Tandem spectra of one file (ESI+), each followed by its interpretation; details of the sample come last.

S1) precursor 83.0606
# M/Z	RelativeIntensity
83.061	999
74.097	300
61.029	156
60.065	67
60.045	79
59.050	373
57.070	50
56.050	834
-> [M+H]+ of C4H6N2; best candidate, uncertain: Fomepizole, Cc1cn[nH]c1. (p = 0.62). Observed at 268 s.
Possible structures for C4H6N2 [M+H]+ (probability): Fomepizole, Cc1cn[nH]c1, p=0.62; 4-methylimidazole, Cc1cnc[nH]1, p=0.06; not listed, p=0.32
Peaks: 56.050 C3H6N+; 83.061 precursor

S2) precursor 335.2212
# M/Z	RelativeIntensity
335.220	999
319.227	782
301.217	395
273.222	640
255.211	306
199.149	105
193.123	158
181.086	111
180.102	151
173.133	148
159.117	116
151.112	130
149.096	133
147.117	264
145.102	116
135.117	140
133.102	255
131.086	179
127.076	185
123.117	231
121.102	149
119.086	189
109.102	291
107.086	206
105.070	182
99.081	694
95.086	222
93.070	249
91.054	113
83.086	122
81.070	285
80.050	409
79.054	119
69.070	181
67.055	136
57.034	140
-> Ranked ion formulas (unconfirmed): C20H31O4+ (94% of fragment height). Assuming C20H31O4+: peaks explained: 273.222 C19H29O+, 255.211 C19H27+, 199.149 C15H19+, 193.123 C12H17O2+, 181.086 C10H13O3+, 173.133 C13H17+, 159.117 C12H15+, 151.112 C10H15O+, 149.096 C10H13O+, 147.117 C11H15+, 145.102 C11H13+, 135.117 C10H15+, 133.102 C10H13+, 131.086 C10H11+, 127.076 C7H11O2+, 123.117 C9H15+, 121.102 C9H13+, 119.086 C9H11+, 109.102 C8H13+, 107.086 C8H11+, 105.070 C8H9+, 99.081 C6H11O+, 95.086 C7H11+, 93.070 C7H9+, 91.054 C7H7+, 83.086 C6H11+, 81.070 C6H9+, 79.054 C6H7+, 69.070 C5H9+, 67.055 C5H7+, 57.034 C3H5O+. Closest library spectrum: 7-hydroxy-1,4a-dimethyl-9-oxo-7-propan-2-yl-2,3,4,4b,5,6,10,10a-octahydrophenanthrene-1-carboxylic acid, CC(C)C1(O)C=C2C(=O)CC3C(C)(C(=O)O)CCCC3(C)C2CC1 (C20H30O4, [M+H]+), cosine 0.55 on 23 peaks; too weak to name it. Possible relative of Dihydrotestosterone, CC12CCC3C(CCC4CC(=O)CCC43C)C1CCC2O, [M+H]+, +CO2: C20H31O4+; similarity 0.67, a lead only. Observed at 263 s.

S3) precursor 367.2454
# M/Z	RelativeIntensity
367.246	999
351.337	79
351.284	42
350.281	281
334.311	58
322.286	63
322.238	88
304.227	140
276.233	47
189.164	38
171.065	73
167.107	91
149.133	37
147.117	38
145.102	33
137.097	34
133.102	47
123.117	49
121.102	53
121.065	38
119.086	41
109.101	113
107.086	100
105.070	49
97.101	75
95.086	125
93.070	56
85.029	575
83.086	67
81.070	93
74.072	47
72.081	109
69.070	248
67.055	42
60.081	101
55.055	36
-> Likely formula C19H36O5 ([M+Na]+, ion C19H36NaO5+). (p = 0.72). Observed at 265 s.
Possible structures for C19H36O5 [M+Na]+ (probability): bempedoic acid, CC(C)(CCCCCC(O)CCCCCC(C)(C)C(=O)O)C(=O)O, p=0.35; not listed, p=0.65
Peaks: 55.055 C4H7+; 67.055 C5H7+; 69.070 C5H9+; 81.070 C6H9+; 83.086 C6H11+; 85.029 C4H5O2+; 93.070 C7H9+; 95.086 C7H11+; 97.101 C7H13+; 105.070 C8H9+; 107.086 C8H11+; 109.101 C8H13+; 119.086 C9H11+; 121.065 C8H9O+; 121.102 C9H13+; 123.117 C9H15+; 133.102 C10H13+; 137.097 C9H13O+; 145.102 C11H13+; 147.117 C11H15+; 149.133 C11H17+; 167.107 C10H15O2+; 171.065 C8H11O4+; 189.164 C14H21+; 367.246 precursor

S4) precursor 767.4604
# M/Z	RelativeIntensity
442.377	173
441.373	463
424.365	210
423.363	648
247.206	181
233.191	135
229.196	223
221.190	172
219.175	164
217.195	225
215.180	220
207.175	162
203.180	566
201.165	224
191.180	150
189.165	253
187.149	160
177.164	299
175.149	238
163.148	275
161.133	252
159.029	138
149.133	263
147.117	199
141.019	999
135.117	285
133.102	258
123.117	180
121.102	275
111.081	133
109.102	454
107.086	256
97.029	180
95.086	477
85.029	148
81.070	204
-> Low-mass fragments fit 163.148 C12H19+, 161.133 C12H17+, 149.133 C11H17+, 147.117 C11H15+, 141.019 C6H5O4+, 135.117 C10H15+, 133.102 C10H13+, 123.117 C9H15+, 121.102 C9H13+, 111.081 C7H11O+, 109.102 C8H13+, 107.086 C8H11+, 97.029 C5H5O2+, 95.086 C7H11+, 85.029 C4H5O2+, 81.070 C6H9+. No confident formula. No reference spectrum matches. Observed at 266 s.

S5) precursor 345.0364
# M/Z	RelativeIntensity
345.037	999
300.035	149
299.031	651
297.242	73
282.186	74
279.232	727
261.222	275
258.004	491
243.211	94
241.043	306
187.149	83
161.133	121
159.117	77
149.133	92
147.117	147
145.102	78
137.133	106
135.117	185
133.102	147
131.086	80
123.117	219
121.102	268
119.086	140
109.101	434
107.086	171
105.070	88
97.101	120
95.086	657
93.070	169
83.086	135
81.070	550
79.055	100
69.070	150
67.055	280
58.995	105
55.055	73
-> Likely formula C16H12N2O3S2 ([M+H]+, ion C16H13N2O3S2+). Observed at 260 s.

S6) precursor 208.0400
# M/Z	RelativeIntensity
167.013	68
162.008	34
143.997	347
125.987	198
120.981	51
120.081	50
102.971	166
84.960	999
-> Likely calcium adduct ion: CaC7H10N3O2+. (p = 0.80). Observed at 269 s.

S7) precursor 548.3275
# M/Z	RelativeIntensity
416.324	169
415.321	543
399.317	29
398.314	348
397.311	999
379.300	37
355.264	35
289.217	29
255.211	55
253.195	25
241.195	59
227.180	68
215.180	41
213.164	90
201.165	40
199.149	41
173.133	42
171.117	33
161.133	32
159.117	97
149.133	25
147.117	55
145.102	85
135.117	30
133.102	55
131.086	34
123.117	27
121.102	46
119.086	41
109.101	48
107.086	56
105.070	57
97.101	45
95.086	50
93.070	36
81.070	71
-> Likely formula C27H46O8S ([M+NH4]+, ion C27H50NO8S+). Observed at 262 s.

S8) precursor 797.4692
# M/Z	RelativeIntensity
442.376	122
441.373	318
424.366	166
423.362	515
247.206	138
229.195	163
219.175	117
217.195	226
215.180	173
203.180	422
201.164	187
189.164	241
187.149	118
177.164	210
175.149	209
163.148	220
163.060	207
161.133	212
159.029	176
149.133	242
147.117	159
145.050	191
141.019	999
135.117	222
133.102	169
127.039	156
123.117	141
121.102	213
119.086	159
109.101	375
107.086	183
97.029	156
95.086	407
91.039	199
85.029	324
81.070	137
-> Tentatively Soyasaponin III, CC1(C)CC(O)C2(C)CCC3(C)C(=CCC4C5(C)CCC(OC6OC(C(=O)O)C(O)C(O)C6OC6OC(CO)C(O)C(O)C6O)C(C)(CO)C5CCC43C)C2C1 or a related isomer (C42H68O14, [M+H]+). (p = 0.52). Observed at 262 s.
Possible structures for C42H68O14 [M+H]+ (probability): Soyasaponin III, CC1(C)CC(O)C2(C)CCC3(C)C(=CCC4C5(C)CCC(OC6OC(C(=O)O)C(O)C(O)C6OC6OC(CO)C(O)C(O)C6O)C(C)(CO)C5CCC43C)C2C1, p=0.29; not listed, p=0.71
Peaks: 81.070 C6H9+; 85.029 C4H5O2+; 91.039 C3H7O3+; 95.086 C7H11+; 97.029 C5H5O2+; 107.086 C8H11+; 109.101 C8H13+; 119.086 C9H11+; 121.102 C9H13+; 123.117 C9H15+; 127.039 C6H7O3+; 133.102 C10H13+; 135.117 C10H15+; 141.019 C6H5O4+; 145.050 C6H9O4+; 147.117 C11H15+; 149.133 C11H17+; 159.029 C6H7O5+; 161.133 C12H17+; 163.060 C6H11O5+; 163.148 C12H19+; 175.149 C13H19+; 177.164 C13H21+; 187.149 C14H19+; 189.164 C14H21+; 201.164 C15H21+; 203.180 C15H23+; 215.180 C16H23+; 217.195 C16H25+; 219.175 C15H23O+; 229.195 C17H25+; 247.206 C17H27O+; 423.362 C30H47O+; 441.373 C30H49O2+

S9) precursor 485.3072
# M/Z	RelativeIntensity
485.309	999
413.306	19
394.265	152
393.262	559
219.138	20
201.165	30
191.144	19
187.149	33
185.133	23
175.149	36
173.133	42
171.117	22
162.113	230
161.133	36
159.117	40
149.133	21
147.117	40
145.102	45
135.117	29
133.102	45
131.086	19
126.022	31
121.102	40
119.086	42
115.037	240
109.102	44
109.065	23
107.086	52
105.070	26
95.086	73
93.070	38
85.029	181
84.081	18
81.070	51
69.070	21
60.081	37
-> Low-mass fragments fit 173.133 C13H17+, 162.113 C7H16NO3+, 161.133 C12H17+, 159.117 C12H15+, 147.117 C11H15+, 145.102 C11H13+, 135.117 C10H15+, 133.102 C10H13+, 121.102 C9H13+, 119.086 C9H11+, 109.102 C8H13+, 107.086 C8H11+, 95.086 C7H11+, 93.070 C7H9+, 85.029 C4H5O2+, 81.070 C6H9+, 60.081 C3H10N+. No confident formula. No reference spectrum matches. Observed at 272 s.

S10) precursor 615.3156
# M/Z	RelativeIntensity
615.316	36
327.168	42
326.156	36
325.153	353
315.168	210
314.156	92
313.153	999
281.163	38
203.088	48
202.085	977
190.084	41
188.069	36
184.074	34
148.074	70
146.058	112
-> [M+Na]+ of C33H44N4O6, probably Urobilinogen, CCC1=C(C)C(Cc2[nH]c(Cc3[nH]c(CC4NC(=O)C(C)=C4CC)c(C)c3CCC(=O)O)c(CCC(=O)O)c2C)NC1=O. (p = 0.73). Observed at 265 s.
Possible structures for C33H44N4O6 [M+Na]+ (probability): Urobilinogen, CCC1=C(C)C(Cc2[nH]c(Cc3[nH]c(CC4NC(=O)C(C)=C4CC)c(C)c3CCC(=O)O)c(CCC(=O)O)c2C)NC1=O, p=0.73; CCC1=C(C)C(Cc2[nH]c(Cc3[nH]c(CC4NC(=O)C(CC)=C4C)c(C)c3CCC(=O)O)c(CCC(=O)O)c2C)NC1=O, p=0.08; not listed, p=0.19
Peaks: 146.058 C7H9NNaO+; 148.074 C7H11NNaO+; 190.084 C9H13NNaO2+; 202.085 C10H13NNaO2+; 615.316 precursor

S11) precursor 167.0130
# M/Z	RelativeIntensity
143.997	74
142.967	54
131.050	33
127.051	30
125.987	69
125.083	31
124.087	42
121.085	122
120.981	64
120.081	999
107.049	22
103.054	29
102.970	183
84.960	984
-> Likely calcium adduct ion: CaC5H7N2O2+. This scan alone may not settle the call. (p = 0.84). Observed at 271 s.

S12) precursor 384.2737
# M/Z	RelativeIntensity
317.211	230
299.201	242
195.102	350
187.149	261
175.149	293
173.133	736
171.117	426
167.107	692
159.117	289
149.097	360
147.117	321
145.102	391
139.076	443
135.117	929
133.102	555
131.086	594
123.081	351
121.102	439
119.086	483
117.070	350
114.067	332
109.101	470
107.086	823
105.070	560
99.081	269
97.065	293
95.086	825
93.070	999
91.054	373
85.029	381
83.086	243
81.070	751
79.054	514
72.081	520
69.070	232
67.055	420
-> Ion formula probably C19H39NNaO5+. This ion alone may not settle the call. (p = 0.70). Observed at 261 s.
Peaks: 67.055 C5H7+; 69.070 C5H9+; 72.081 C4H10N+; 79.054 C6H7+; 81.070 C6H9+; 83.086 C6H11+; 85.029 C4H5O2+; 91.054 C7H7+; 93.070 C7H9+; 95.086 C7H11+; 97.065 C6H9O+; 99.081 C6H11O+; 105.070 C8H9+; 107.086 C8H11+; 109.101 C8H13+; 117.070 C9H9+; 119.086 C9H11+; 121.102 C9H13+; 123.081 C8H11O+; 131.086 C10H11+; 133.102 C10H13+; 135.117 C10H15+; 139.076 C8H11O2+; 145.102 C11H13+; 147.117 C11H15+; 149.097 C10H13O+; 159.117 C12H15+; 167.107 C10H15O2+; 171.117 C13H15+; 173.133 C13H17+; 175.149 C13H19+; 187.149 C14H19+; 195.102 C11H15O3+

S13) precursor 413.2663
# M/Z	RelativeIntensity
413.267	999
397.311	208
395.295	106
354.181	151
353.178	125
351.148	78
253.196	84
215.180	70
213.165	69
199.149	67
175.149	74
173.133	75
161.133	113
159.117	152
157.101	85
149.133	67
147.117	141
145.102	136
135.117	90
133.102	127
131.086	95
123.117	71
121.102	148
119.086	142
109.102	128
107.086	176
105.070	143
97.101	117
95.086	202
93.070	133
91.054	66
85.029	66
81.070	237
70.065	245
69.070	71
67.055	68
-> Low-mass fragments fit 173.133 C13H17+, 161.133 C12H17+, 159.117 C12H15+, 157.101 C12H13+, 149.133 C11H17+, 147.117 C11H15+, 145.102 C11H13+, 135.117 C10H15+, 133.102 C10H13+, 131.086 C10H11+, 123.117 C9H15+, 121.102 C9H13+, 119.086 C9H11+, 109.102 C8H13+, 107.086 C8H11+, 105.070 C8H9+, 97.101 C7H13+, 95.086 C7H11+, 93.070 C7H9+, 91.054 C7H7+, 85.029 C4H5O2+, 81.070 C6H9+, 70.065 C4H8N+, 69.070 C5H9+, 67.055 C5H7+. No confident formula. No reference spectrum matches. Observed at 266 s.

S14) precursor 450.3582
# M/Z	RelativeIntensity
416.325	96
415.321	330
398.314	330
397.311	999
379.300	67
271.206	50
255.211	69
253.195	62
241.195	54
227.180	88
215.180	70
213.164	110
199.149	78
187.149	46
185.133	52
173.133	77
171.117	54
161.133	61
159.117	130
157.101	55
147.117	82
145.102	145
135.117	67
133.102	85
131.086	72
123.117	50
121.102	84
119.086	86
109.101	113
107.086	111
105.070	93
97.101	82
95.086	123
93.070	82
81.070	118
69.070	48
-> Likely formula C27H44O4 ([M+NH4]+, ion C27H48NO4+). Likely class: Steroids and steroid derivatives. (p = 0.90). Observed at 263 s.
Possible structures for C27H44O4 [M+NH4]+ (probability): 3beta,7alpha-Dihydroxy-5-cholestenoate, CC(CCCC(C)C1CCC2C3C(O)C=C4CC(O)CCC4(C)C3CCC12C)C(=O)O, p=0.17; CC(CCCC(C)C1CCC2C3=CCC4CC(O)CCC4(C)C3CC(O)C21C)C(=O)O (in silico), p=0.03; not listed, p=0.80
Peaks: 69.070 C5H9+; 81.070 C6H9+; 93.070 C7H9+; 95.086 C7H11+; 97.101 C7H13+; 105.070 C8H9+; 107.086 C8H11+; 109.101 C8H13+; 119.086 C9H11+; 121.102 C9H13+; 123.117 C9H15+; 131.086 C10H11+; 133.102 C10H13+; 135.117 C10H15+; 145.102 C11H13+; 147.117 C11H15+; 157.101 C12H13+; 159.117 C12H15+; 161.133 C12H17+; 171.117 C13H15+; 173.133 C13H17+; 185.133 C14H17+; 187.149 C14H19+; 199.149 C15H19+; 213.164 C16H21+; 215.180 C16H23+; 227.180 C17H23+; 241.195 C18H25+; 379.300 C27H39O+; 397.311 C27H41O2+; 415.321 C27H43O3+

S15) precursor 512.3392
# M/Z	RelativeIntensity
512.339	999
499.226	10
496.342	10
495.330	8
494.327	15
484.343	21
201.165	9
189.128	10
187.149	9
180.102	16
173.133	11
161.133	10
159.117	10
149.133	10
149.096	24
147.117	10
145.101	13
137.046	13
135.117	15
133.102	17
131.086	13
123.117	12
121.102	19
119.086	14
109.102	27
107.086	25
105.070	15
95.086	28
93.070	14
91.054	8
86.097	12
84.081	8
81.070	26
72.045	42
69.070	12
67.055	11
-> Ranked ion formulas (unconfirmed): C31H46NO5+ (96% of fragment height). Assuming C31H46NO5+: assigned ions: 494.327 C31H44NO4+, 484.343 C30H46NO4+, 201.165 C15H21+, 189.128 C13H17O+, 187.149 C14H19+, 180.102 C10H14NO2+, 173.133 C13H17+, 161.133 C12H17+, 159.117 C12H15+, 149.133 C11H17+, 149.096 C10H13O+, 147.117 C11H15+, 145.101 C11H13+, 135.117 C10H15+, 133.102 C10H13+, 131.086 C10H11+, 123.117 C9H15+, 121.102 C9H13+, 119.086 C9H11+, 109.102 C8H13+, 107.086 C8H11+, 105.070 C8H9+, 95.086 C7H11+, 93.070 C7H9+, 91.054 C7H7+, 86.097 C5H12N+, 84.081 C5H10N+, 81.070 C6H9+, 72.045 C3H6NO+, 69.070 C5H9+, 67.055 C5H7+. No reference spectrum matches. Observed at 267 s.

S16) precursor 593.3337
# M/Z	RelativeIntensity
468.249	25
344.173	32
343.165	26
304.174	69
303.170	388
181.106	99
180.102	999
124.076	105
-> [M+H]+ of C33H44N4O6; best candidate, uncertain: Urobilinogen, CCC1=C(C)C(Cc2[nH]c(Cc3[nH]c(CC4NC(=O)C(C)=C4CC)c(C)c3CCC(=O)O)c(CCC(=O)O)c2C)NC1=O. (p = 0.65). Observed at 264 s.
Possible structures for C33H44N4O6 [M+H]+ (probability): Urobilinogen, CCC1=C(C)C(Cc2[nH]c(Cc3[nH]c(CC4NC(=O)C(C)=C4CC)c(C)c3CCC(=O)O)c(CCC(=O)O)c2C)NC1=O, p=0.65; CCC1=C(C)C(Cc2[nH]c(Cc3[nH]c(CC4NC(=O)C(CC)=C4C)c(C)c3CCC(=O)O)c(CCC(=O)O)c2C)NC1=O, p=0.06; not listed, p=0.29
Peaks: 124.076 C7H10NO+; 180.102 C10H14NO2+; 303.170 C17H23N2O3+

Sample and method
Organism or sample type: Mus musculus
MS platform: Q Exactive
Preparation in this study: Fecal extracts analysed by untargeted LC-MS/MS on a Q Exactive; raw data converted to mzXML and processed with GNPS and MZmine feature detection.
Material: feces
Title: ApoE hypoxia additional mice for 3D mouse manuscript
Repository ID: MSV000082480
